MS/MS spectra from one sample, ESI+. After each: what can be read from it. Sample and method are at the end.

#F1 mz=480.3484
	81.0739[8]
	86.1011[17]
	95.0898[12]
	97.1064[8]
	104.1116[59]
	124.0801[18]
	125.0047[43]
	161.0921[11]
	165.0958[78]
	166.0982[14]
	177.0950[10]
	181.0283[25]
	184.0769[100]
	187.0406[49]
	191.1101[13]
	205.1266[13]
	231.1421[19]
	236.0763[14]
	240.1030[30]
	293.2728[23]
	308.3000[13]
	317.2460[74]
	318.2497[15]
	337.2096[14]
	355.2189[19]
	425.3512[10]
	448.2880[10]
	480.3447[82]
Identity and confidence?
Best ion formula, uncertain: C24H51NO6P+. RT = 6.9 min

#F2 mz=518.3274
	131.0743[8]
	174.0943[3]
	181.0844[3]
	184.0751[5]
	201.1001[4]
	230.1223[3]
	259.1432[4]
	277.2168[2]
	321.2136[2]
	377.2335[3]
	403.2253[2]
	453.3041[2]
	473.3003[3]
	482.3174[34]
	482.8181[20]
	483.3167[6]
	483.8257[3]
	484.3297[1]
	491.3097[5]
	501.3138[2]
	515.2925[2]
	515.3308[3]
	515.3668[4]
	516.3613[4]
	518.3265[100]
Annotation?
Best ion formula, uncertain: C26H49NO7P+. This scan alone may not settle the call. RT = 7.0 min

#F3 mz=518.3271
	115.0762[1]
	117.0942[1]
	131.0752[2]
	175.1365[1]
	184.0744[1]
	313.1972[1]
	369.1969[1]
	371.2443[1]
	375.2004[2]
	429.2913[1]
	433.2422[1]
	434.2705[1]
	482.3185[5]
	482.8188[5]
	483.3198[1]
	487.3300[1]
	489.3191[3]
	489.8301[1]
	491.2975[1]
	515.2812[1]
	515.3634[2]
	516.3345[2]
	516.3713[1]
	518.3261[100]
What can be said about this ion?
Best ion formula, uncertain: C26H49NO7P+. This scan alone may not settle the call. RT = 7.1 min

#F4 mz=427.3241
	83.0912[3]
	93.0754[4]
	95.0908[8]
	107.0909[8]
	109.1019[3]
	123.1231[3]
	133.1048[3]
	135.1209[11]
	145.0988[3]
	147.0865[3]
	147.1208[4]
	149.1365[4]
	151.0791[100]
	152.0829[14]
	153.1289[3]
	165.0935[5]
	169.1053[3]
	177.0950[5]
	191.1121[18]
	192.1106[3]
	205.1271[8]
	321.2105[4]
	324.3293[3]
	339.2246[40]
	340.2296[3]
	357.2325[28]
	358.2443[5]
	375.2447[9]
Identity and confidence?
C28H43O3+; most likely C28H42O3 as [M+H]+. No structure assigned. Some main peaks are unassigned, so the spectrum may be mixed. RT = 7.3 min

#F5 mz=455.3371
	95.0903[2]
	105.0763[2]
	107.0885[3]
	115.0392[15] <C5H7O3+>
	121.1069[3]
	135.1233[3]
	161.1384[3]
	165.0944[5]
	189.1667[2] <C14H21+>
	363.2898[4]
	455.3372[100] <C24H48NaO6+ precursor>
What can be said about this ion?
Best ion formula, uncertain: C24H48NaO6+. (p = 0.52). RT = 7.3 min

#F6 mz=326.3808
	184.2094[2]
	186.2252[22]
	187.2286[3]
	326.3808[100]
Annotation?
Best ion formula, uncertain: C22H48N+. This scan alone may not settle the call. RT = 7.4 min

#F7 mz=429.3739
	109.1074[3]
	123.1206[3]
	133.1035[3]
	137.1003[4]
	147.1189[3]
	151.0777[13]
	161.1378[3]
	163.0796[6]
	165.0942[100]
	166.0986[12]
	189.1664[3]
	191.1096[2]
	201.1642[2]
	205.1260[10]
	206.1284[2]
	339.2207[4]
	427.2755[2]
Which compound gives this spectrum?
Best ion formula, uncertain: C29H49O2+. This scan alone may not settle the call. Some main peaks are unassigned, so the spectrum may be mixed. RT = 7.4 min

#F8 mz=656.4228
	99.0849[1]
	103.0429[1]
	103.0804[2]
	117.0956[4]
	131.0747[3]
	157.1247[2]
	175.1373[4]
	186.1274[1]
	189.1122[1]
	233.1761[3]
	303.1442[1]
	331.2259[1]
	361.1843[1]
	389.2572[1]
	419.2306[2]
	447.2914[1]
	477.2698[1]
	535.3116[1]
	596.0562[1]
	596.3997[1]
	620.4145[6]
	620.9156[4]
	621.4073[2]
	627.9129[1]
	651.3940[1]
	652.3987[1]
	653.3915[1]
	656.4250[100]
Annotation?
Mass differences fit C2H4O2 to 596.3997. No confident formula. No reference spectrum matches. RT = 7.9 min

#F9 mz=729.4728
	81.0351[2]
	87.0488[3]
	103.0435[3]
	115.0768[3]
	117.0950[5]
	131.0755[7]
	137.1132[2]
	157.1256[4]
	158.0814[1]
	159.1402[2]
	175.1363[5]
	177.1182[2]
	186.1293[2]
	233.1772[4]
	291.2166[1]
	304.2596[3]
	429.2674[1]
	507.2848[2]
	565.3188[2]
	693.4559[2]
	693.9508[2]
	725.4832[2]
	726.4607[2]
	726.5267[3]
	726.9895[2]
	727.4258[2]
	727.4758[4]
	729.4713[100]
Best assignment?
Mass differences fit 2 H2O to 693.4559. No confident formula. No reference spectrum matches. RT = 8.1 min

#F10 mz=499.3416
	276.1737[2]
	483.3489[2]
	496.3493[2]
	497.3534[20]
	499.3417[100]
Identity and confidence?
Best ion formula, uncertain: C29H48NaO5+. This scan alone may not settle the call. RT = 8.1 min

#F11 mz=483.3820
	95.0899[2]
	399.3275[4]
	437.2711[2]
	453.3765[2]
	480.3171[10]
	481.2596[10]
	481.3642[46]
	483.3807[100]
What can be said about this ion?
Best ion formula, uncertain: C30H52NaO3+. This scan alone may not settle the call. RT = 8.1 min

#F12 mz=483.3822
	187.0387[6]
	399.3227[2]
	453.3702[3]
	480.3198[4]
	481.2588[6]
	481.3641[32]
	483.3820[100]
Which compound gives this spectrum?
Best ion formula, uncertain: C30H52NaO3+. This scan alone may not settle the call. RT = 8.2 min

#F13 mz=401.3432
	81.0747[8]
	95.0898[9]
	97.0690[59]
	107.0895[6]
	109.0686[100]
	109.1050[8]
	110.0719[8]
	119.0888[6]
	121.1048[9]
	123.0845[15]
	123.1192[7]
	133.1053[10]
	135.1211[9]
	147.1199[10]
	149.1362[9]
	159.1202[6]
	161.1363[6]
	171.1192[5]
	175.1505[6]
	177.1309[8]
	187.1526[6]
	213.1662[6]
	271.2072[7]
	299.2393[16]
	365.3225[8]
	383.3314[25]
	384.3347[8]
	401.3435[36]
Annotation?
C27H45O2+; most likely C27H44O2 as [M+H]+. No structure assigned. Some main peaks are unassigned, so the spectrum may be mixed. RT = 8.2 min

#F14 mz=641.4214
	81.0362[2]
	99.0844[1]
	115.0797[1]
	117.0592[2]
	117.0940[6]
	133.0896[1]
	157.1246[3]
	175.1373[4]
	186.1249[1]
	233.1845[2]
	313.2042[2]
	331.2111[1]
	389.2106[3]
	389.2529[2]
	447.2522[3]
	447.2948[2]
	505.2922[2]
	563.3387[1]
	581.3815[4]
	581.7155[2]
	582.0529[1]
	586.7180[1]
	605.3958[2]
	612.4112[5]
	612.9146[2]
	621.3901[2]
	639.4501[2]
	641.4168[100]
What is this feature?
No confident formula. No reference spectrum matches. RT = 8.2 min

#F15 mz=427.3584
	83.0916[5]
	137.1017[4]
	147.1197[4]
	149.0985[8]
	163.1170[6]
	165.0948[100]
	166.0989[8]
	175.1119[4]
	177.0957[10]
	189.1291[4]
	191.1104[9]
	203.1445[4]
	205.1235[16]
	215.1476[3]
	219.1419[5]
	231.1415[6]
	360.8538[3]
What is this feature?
Composition C29H47O2+; not identified further. This scan alone may not settle the call. Some main peaks are unassigned, so the spectrum may be mixed. RT = 8.3 min

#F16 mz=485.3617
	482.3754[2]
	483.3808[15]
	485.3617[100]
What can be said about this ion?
Composition C29H50NaO4+; not identified further. This ion alone may not settle the call. RT = 8.3 min

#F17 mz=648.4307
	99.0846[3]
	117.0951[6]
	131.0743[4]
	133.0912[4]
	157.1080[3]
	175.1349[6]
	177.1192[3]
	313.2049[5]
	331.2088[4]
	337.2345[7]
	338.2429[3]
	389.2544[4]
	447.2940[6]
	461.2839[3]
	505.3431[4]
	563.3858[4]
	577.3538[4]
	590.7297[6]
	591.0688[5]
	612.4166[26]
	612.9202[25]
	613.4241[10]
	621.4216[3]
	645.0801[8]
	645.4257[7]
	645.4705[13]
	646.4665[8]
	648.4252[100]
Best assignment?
Mass differences fit HCN to 621.4216. No confident formula. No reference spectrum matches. RT = 8.6 min

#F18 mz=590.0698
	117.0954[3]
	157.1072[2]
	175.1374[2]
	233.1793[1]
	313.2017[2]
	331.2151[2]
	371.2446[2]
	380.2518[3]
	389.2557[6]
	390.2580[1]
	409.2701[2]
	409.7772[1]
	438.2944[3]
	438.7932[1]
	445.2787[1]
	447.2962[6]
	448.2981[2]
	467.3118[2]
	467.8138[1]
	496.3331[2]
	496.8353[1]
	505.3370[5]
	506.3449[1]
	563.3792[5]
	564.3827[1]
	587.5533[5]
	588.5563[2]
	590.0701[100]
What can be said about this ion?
Reads as inorganic or metal-containing ion. This scan alone may not settle the call. (p = 0.77). RT = 10.0 min

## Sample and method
Species: Mus musculus
Mass spectrometer: impact
Study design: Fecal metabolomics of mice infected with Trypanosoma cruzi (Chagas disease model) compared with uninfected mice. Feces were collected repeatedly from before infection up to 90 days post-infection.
Sample metadata: time: day 10 post-infection; health: healthy; material: feces; infection phase: post; method: LC-MS C18 positive ESI, maXis Impact; extract: 50% methanol; treatment: uninfected control; latitude and longitude as deposited: 32.84 N, 117.26 W
Tags: Chagas, fecal, Trypanosoma cruzi
MassIVE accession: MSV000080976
